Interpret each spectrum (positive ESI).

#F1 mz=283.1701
107.0492  1000 <C7H7O+>; 108.0512  62; 147.0800  90 <C10H11O+>; 189.1279  253 <C13H17O+>; 264.1169  50; 267.1937  36; 283.1700  559 <C19H23O2+ precursor>
Best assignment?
Tentative composition C19H23O2+. A better scan would help confirm this. Observed at 267 s.

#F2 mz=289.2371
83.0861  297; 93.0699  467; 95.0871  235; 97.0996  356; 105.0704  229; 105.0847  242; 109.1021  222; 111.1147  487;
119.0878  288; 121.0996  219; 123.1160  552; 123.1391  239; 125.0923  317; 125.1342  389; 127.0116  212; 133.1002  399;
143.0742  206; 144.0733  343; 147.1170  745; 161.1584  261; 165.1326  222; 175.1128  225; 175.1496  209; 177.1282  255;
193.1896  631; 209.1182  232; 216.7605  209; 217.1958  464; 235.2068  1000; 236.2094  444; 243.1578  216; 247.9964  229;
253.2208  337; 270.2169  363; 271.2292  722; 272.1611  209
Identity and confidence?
Tentative composition C16H33O4+. Much of the strong signal is not assigned to this ion. Observed at 270 s.

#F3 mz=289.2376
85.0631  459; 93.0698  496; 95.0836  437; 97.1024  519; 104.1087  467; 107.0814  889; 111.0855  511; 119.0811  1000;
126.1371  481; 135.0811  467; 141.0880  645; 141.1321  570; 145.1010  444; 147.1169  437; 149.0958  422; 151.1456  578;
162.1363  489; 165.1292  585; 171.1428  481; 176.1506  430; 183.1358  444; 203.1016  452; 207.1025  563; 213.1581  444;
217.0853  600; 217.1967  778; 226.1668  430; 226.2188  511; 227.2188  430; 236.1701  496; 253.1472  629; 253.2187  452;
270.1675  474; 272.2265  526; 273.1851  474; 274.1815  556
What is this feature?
Tentative composition C16H33O4+. A better scan would help confirm this. Much of the strong signal is not assigned to this ion. Observed at 274 s.

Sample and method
Organism: Homo sapiens
Mass spectrometer: maXis
Preparation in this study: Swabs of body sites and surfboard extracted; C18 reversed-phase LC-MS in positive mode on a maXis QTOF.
Material: skin swab: Naval
Method: C18 reversed phase, positive mode, maXis
Dataset: Surferbiome Ireland
